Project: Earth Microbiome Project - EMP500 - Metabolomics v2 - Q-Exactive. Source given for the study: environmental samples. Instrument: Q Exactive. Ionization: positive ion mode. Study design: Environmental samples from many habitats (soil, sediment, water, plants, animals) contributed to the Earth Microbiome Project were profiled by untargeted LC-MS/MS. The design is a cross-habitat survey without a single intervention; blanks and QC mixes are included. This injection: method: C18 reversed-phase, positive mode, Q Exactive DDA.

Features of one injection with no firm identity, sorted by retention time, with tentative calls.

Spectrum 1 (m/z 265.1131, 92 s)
MAJOR, above 10% of base peak: m/z 120.0807 [C8H10N+] 122.0712 [C6H8N3+]
MINOR, below 10%: m/z 72.0810 [C4H10N+] 86.0965 144.0479 [C6H10NOS+]
Interpretation: Likely Thiamine, Cc1ncc(C[n+]2csc(CCO)c2C)c(N)n1 (C12H17N4OS, [M]+).
Possible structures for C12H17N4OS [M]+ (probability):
  0.82 Thiamine, Cc1ncc(C[n+]2csc(CCO)c2C)c(N)n1
  0.18 not listed

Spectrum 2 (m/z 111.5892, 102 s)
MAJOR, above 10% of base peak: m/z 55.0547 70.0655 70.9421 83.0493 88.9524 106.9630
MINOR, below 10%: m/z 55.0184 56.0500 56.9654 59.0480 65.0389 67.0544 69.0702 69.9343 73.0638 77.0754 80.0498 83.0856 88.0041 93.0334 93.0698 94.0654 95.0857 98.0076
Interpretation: Not annotated.

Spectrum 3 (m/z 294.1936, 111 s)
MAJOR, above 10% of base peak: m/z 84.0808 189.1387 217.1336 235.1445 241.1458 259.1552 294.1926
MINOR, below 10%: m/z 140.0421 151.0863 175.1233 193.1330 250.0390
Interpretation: By mass alone: 151.0863 C8H11N2O+, 84.0808 C5H10N+. Possible markers: 84.0808 (lysine or pipecolate immonium).

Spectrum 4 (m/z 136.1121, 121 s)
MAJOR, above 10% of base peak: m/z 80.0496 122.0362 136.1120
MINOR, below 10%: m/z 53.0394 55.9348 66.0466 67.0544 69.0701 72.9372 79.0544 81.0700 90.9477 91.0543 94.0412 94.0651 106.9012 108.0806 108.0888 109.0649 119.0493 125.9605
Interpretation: Composition C9H14N+; not identified further.

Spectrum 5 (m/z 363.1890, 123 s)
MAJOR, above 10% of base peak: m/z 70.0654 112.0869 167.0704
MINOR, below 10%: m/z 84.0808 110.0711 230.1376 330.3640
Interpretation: By mass alone: 167.0704 C9H11O3+, 112.0869 C5H10N3+, 84.0808 C5H10N+, 70.0654 C4H8N+. Possible markers: 70.0654 (proline immonium).

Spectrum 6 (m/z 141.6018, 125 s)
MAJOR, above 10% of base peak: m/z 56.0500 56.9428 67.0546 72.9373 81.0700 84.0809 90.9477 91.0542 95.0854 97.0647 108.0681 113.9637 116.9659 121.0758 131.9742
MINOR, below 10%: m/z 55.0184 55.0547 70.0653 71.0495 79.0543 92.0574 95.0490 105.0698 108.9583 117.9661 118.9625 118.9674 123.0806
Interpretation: Not annotated.

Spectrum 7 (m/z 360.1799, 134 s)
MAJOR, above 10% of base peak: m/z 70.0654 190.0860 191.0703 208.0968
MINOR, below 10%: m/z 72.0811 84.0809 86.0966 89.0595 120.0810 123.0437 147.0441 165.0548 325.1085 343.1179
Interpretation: Ranked ion formulas (unconfirmed): C20H26NO5+ 0.66. Assuming C20H26NO5+: peaks explained: 208.0968 C11H14NO3+, 191.0703 C11H11O3+, 190.0860 C11H12NO2+, 165.0548 C9H9O3+, 147.0441 C9H7O2+, 123.0437 C7H7O2+, 86.0966 C5H12N+, 84.0809 C5H10N+, 72.0811 C4H10N+, 70.0654 C4H8N+.

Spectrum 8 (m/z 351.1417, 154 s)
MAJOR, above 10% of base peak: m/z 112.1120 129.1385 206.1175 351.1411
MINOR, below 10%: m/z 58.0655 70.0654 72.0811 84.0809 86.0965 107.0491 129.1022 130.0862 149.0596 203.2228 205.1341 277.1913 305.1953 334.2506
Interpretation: By mass alone: 129.1385 C7H17N2+, 129.1022 C6H13N2O+, 112.1120 C7H14N+, 107.0491 C7H7O+, 86.0965 C5H12N+, 84.0809 C5H10N+, 72.0811 C4H10N+, 70.0654 C4H8N+, 58.0655 C3H8N+. Possible markers: 84.0809 (lysine or pipecolate immonium).

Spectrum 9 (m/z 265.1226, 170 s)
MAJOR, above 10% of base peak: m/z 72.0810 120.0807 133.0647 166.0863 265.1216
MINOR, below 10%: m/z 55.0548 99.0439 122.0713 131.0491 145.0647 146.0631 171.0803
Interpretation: By mass alone: 122.0713 C6H8N3+, 120.0807 C8H10N+, 72.0810 C4H10N+.

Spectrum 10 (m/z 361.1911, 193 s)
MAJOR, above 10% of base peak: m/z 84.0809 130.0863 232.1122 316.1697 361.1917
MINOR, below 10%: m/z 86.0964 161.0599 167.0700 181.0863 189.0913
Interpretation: Ranked ion formulas (unconfirmed): C23H25N2O2+ 0.69. The first would be C23H24N2O2 as [M+H]+. Assuming C23H25N2O2+: peaks explained: 316.1697 C22H22NO+, 232.1122 C17H14N+, 189.0913 C12H13O2+, 130.0863 C6H12NO2+, 84.0809 C5H10N+. Precursor loses CH3NO to 316.1697.

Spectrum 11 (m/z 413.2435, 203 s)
MAJOR, above 10% of base peak: m/z 107.0490 [C7H7O+] 122.0963 [C8H12N+] 164.1070 [C10H14NO+] 182.1175 [C10H16NO2+] 247.1804 [C15H23N2O+] 307.2015 [C17H27N2O3+]
MINOR, below 10%: m/z 84.0809 289.1904 [C17H25N2O2+]
Interpretation: Ion formula probably C24H33N2O4+.

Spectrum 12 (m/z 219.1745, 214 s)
MAJOR, above 10% of base peak: m/z 203.1430 [C14H19O+ loss of CH4] 219.1740 [C15H23O+ (precursor)]
MINOR, below 10%: m/z 69.0701 [C5H9+] 81.0700 [C6H9+] 91.0541 [C7H7+] 93.0697 [C7H9+] 95.0490 [C6H7O+] 95.0855 [C7H11+] 105.0698 [C8H9+] 117.0694 [C9H9+] 119.0856 [C9H11+] 121.1007 [C9H13+ loss of C6H10O] 131.0854 [C10H11+ loss of C5H12O] 133.1011 [C10H13+ loss of C5H10O] 135.0804 [C9H11O+ loss of C6H12] 145.1007 [C11H13+ loss of C4H10O] 159.0804 159.1167 [C12H15+ loss of C3H8O] 161.0961 [C11H13O+ loss of C4H10] 173.0959 173.1327 [C13H17+ loss of C2H6O] 174.0677 175.0750 177.1267 [C12H17O+ loss of C3H6] 189.0909 191.1432 [C13H19O+ loss of C2H4] 201.0912 201.1275
Interpretation: Tentatively 3,5-Di-tert-butyl-4-hydroxybenzyl alcohol, CC(C)(C)c1cc(CO)cc(C(C)(C)C)c1O (C15H24O2, [M+H-H2O]+).
Possible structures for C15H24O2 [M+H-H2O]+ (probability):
  0.66 3,5-Di-tert-butyl-4-hydroxybenzyl alcohol, CC(C)(C)c1cc(CO)cc(C(C)(C)C)c1O
  0.34 not listed

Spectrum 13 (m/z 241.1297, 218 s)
MAJOR, above 10% of base peak: m/z 91.0543 [C7H7+] 95.0855 [C7H11+] 109.0760 [C6H9N2+] 126.1024 [C6H12N3+] 153.0656 [C7H9N2O2+ loss of C3H8N2O] 170.0925 [C7H12N3O2+ loss of C3H5NO] 195.0803 223.0759 224.1027 [C10H14N3O3+ loss of NH3] 241.1295 [C10H17N4O3+ (precursor)]
MINOR, below 10%: m/z 65.0390 [C5H5+] 81.0700 [C6H9+] 84.0810 [C5H10N+] 105.0699 [C8H9+] 107.0492 [C7H7O+] 120.0570 [C8H8O+•] 121.0648 [C8H9O+] 124.0869 [C6H10N3+] 150.1026 [C8H12N3+ loss of C2H5NO3] 157.1012 167.0861 168.1125 [C8H14N3O+ loss of C2H3NO2] 180.1133 [C9H14N3O+ loss of CH3NO2] 185.0960 197.1391 [C9H17N4O+ loss of CO2] 212.0830 213.0909 223.1516
Interpretation: Tentatively Anserine, Cn1cncc1CC(NC(=O)CCN)C(=O)O (C10H16N4O3, [M+H]+).
Possible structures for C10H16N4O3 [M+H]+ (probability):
  0.56 Anserine, Cn1cncc1CC(NC(=O)CCN)C(=O)O
  0.09 Balenine, Cn1cnc(CC(NC(=O)CCN)C(=O)O)c1
  0.35 not listed

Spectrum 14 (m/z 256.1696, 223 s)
MAJOR, above 10% of base peak: m/z 212.1433 [C15H18N+ loss of C2H4O] 256.1695 [C17H22NO+ (precursor)]
MINOR, below 10%: m/z 105.0698 [C8H9+] 107.0492 [C7H7O+] 123.0440 165.0699 168.0807 [C12H10N+ loss of C5H12O] 182.0964 [C13H12N+ loss of C4H10O] 200.0783 210.0915 212.1070 [C14H14NO+ loss of C3H8] 228.1017
Interpretation: Ion formula probably C17H22NO+.

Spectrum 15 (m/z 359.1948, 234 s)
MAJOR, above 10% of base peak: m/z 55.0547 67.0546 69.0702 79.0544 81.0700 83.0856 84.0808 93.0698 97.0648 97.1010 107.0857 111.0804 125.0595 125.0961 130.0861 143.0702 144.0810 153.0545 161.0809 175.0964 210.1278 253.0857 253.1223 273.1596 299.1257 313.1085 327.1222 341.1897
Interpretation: By mass alone: 161.0809 C7H13O4+, 153.0545 C8H9O3+, 144.0810 C10H10N+, 143.0702 C7H11O3+, 130.0861 C6H12NO2+, 125.0961 C8H13O+, 125.0595 C7H9O2+, 111.0804 C7H11O+, 107.0857 C8H11+, 97.1010 C7H13+, 97.0648 C6H9O+, 93.0698 C7H9+, 84.0808 C5H10N+, 83.0856 C6H11+, 81.0700 C6H9+, 79.0544 C6H7+, 69.0702 C5H9+, 67.0546 C5H7+, 55.0547 C4H7+. Possible markers: 84.0808 (lysine or pipecolate immonium).

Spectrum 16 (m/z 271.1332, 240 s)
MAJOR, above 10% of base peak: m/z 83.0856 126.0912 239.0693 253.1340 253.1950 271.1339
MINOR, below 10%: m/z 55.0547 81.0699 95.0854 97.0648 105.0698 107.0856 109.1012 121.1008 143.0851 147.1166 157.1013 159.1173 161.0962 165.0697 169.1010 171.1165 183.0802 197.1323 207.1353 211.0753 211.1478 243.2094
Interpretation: Precursor loses C2H2O3 to 197.1323. By mass alone: 171.1165 C13H15+, 169.1010 C13H13+, 159.1173 C12H15+, 157.1013 C12H13+, 147.1166 C11H15+, 143.0851 C11H11+, 126.0912 C7H12NO+, 121.1008 C9H13+, 109.1012 C8H13+, 107.0856 C8H11+, 105.0698 C8H9+, 97.0648 C6H9O+, 95.0854 C7H11+, 83.0856 C6H11+, 81.0699 C6H9+, 55.0547 C4H7+.

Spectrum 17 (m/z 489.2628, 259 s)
MAJOR, above 10% of base peak: m/z 100.0215 [C4H6NS+] 182.0998 [C10H16NS+] 203.0483 223.1329 [C13H19O3+] 285.1266 [C13H21N2O3S+] 293.2110 [C18H29O3+] 325.1837 [C18H29O3S+] 471.2517 [C23H39N2O6S+ loss of H2O]
MINOR, below 10%: m/z 67.0546 81.0699 95.0491 [C6H7O+] 95.0854 97.1012 [C7H13+] 107.0855 112.0394 125.0959 [C8H13O+] 149.0964 [C10H13O+] 156.0841 [C8H14NS+] 162.0218 [C5H8NO3S+] 163.1115 [C11H15O+] 177.0330 189.1125 198.1310 [C11H20NS+] 275.2003 [C18H27O2+] 301.1582 [C14H25N2O3S+] 368.2254 [C20H34NO3S+] 453.2407 [C23H37N2O5S+ loss of 2 H2O] 489.2592 [C23H41N2O7S+ (precursor)]
Interpretation: Ion formula probably C23H41N2O7S+.
Possible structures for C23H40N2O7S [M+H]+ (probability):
  0.20 CCCCCC(O)C(C=CC(=O)CCCCCCCC(=O)O)SCC(N)C(=O)NCC(=O)O (in silico)
  0.80 not listed

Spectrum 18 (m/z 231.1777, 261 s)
MAJOR, above 10% of base peak: m/z 55.0548 [C4H7+] 57.0704 [C4H9+] 69.0702 [C5H9+] 83.0857 [C6H11+] 97.1012 [C7H13+] 111.1168 [C8H15+] 231.1774 [C13H27OS+ (precursor)]
MINOR, below 10%: m/z 65.0059 [CH5OS+] 71.0858 [C5H11+] 85.1013 [C6H13+]
Interpretation: Ion formula probably C13H27OS+. This spectrum alone may not be enough to confirm it.

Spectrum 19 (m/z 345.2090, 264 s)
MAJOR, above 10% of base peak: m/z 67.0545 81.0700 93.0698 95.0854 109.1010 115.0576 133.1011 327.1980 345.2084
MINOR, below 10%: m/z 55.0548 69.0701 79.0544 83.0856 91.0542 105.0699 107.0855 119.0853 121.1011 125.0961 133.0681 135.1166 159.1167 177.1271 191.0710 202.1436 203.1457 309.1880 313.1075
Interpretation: Ranked ion formulas (unconfirmed): C18H33O4S+ 0.55. The first would be C18H32O4S as [M+H]+. Assuming C18H33O4S+: assigned ions: 327.1980 C18H31O3S+, 309.1880 C18H29O2S+, 203.1457 C11H23OS+, 177.1271 C12H17O+, 159.1167 C12H15+, 135.1166 C10H15+, 133.1011 C10H13+, 133.0681 C6H13OS+, 125.0961 C8H13O+, 121.1011 C9H13+, 119.0853 C9H11+, 115.0576 C6H11S+, 109.1010 C8H13+, 107.0855 C8H11+, 105.0699 C8H9+, 95.0854 C7H11+, 93.0698 C7H9+, 91.0542 C7H7+, 83.0856 C6H11+, 81.0700 C6H9+, 79.0544 C6H7+, 69.0701 C5H9+, 67.0545 C5H7+, 55.0548 C4H7+. Precursor loses H2O to 327.1980.
